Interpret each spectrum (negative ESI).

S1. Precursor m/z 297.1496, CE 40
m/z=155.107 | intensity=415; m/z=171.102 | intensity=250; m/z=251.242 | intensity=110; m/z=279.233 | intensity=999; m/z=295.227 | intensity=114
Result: No annotation. The spectrum may be mixed. It comes off at 498 s.

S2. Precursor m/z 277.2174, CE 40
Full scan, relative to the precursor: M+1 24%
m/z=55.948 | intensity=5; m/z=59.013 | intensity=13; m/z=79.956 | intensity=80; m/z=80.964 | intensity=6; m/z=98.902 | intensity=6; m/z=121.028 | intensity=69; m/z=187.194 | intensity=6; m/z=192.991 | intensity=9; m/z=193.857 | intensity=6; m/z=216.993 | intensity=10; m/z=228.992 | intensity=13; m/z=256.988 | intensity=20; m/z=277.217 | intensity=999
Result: Best ion formula, uncertain: C18H29O2-. A better scan would help confirm this. It comes off at 501 s.

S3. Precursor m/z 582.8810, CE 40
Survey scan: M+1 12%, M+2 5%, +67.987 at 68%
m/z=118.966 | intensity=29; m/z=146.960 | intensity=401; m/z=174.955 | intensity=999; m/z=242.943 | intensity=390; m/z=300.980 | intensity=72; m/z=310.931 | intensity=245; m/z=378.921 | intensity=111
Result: Reads as inorganic or metal-containing ion. Estimated probability 0.80. It comes off at 500 s.

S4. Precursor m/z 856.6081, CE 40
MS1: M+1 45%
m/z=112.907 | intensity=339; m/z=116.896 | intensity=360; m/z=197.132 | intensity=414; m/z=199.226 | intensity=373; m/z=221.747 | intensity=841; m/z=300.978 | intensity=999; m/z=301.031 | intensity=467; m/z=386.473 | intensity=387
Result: Best ion formula, uncertain: C47H87NO10P-. Much of the strong signal is not assigned to this ion. It comes off at 497 s.

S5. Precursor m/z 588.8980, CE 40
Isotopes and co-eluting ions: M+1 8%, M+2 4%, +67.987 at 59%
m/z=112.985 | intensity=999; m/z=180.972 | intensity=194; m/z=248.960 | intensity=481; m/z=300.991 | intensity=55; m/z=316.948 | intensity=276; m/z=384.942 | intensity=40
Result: Reads as inorganic or metal-containing ion. Estimated probability 0.80. It comes off at 500 s.

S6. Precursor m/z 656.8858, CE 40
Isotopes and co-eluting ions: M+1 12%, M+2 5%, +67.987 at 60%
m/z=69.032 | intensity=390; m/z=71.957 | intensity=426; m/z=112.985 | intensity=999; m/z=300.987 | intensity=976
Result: Reads as inorganic or metal-containing ion. A better scan would help confirm this. Estimated probability 0.78. It comes off at 499 s.

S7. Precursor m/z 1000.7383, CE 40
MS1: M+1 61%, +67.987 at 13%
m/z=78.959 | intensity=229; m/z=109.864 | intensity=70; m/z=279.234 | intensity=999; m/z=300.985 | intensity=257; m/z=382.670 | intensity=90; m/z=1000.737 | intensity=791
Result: Likely formula C59H104NO9P ([M-H]-, ion C59H103NO9P-). It comes off at 501 s.

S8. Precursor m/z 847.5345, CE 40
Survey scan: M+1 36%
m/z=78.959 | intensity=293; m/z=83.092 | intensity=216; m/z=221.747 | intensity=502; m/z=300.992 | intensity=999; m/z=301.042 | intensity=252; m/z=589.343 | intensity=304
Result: Best ion formula, uncertain: C44H80O13P-. A better scan would help confirm this. It comes off at 502 s.

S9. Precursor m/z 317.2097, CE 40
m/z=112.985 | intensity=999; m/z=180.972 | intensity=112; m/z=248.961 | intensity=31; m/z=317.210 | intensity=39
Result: The ion is C18H30NaO3-. This ion alone may not settle the call. Much of the strong signal is not assigned to this ion. The spectrum may be mixed. It comes off at 502 s.

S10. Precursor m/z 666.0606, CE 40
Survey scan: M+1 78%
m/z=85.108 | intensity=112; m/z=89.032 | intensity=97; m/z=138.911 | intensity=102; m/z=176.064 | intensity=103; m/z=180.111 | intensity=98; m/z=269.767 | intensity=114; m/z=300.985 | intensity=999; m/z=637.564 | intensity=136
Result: Reads as inorganic or metal-containing ion. Estimated probability 0.65. It comes off at 497 s.

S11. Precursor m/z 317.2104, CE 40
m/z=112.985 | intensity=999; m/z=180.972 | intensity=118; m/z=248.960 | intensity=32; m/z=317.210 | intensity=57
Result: Best ion formula, uncertain: C18H30NaO3-. This ion alone may not settle the call. Much of the strong signal is not assigned to this ion. The spectrum may be mixed. It comes off at 502 s.

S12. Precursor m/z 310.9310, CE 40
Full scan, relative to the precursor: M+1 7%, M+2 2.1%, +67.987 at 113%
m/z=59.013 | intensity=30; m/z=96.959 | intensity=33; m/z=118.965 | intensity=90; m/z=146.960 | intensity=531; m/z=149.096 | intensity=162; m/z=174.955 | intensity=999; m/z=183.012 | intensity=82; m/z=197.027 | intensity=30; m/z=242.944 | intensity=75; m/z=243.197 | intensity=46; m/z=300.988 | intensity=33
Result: Reads as inorganic or metal-containing ion. Estimated probability 0.80. It comes off at 499 s.

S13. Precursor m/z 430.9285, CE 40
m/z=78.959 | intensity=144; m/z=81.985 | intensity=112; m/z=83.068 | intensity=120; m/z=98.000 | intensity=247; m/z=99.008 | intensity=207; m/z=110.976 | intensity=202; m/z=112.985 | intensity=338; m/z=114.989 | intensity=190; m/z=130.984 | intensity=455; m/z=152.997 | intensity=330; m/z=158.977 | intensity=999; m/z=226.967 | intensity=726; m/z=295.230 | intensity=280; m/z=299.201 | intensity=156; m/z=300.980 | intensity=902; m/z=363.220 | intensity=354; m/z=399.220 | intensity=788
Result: Reads as inorganic or metal-containing ion. A better scan would help confirm this. Estimated probability 0.78. The spectrum may be mixed. It comes off at 497 s.

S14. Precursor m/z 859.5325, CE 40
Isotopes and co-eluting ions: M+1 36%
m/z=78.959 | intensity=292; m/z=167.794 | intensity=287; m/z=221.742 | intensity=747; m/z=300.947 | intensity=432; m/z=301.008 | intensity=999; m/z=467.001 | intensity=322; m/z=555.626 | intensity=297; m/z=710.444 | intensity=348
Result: Best ion formula, uncertain: C45H80O13P-. A better scan would help confirm this. It comes off at 500 s.

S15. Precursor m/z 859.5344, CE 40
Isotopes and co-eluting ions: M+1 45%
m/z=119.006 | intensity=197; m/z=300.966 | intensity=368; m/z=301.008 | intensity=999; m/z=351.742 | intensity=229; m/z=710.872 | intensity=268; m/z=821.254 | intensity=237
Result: Best ion formula, uncertain: C45H80O13P-. A better scan would help confirm this. It comes off at 501 s.

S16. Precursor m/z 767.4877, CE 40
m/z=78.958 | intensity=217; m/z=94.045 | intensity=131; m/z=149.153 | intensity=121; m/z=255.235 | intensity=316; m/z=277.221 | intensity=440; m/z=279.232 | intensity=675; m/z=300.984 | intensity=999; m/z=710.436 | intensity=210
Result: Best ion formula, uncertain: C42H72O10P-. Much of the strong signal is not assigned to this ion. The spectrum may be mixed. It comes off at 503 s.

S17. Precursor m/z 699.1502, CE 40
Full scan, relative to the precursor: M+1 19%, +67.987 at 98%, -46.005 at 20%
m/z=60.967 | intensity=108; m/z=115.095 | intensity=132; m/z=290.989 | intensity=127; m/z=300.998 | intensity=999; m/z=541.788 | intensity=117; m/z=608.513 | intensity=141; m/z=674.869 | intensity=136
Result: Ranked ion formulas (unconfirmed): C21H36N2O22P-, score 0.24. It comes off at 501 s.

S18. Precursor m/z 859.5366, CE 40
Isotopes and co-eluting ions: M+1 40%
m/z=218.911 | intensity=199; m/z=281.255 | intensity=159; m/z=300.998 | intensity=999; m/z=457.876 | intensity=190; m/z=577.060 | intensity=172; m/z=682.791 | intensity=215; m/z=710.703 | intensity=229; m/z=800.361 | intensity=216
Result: Best ion formula, uncertain: C45H80O13P-. A better scan would help confirm this. Much of the strong signal is not assigned to this ion. It comes off at 498 s.

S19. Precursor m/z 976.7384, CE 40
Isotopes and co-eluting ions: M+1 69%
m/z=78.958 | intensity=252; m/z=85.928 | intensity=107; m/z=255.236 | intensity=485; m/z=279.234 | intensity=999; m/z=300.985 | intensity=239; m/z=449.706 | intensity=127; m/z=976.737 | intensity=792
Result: Best ion formula, uncertain: C57H103NO9P-. A better scan would help confirm this. It comes off at 499 s.

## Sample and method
Sample origin: Triticum aestivum
Instrument: Thermo Q Exactive HF-X Orbitrap
Extract: 80% methanol
Method: negative polarity, C18
Material: grain
Strain: Zhoumai 22
This injection: cultivar: ZM22; sample source: wheat grains
Data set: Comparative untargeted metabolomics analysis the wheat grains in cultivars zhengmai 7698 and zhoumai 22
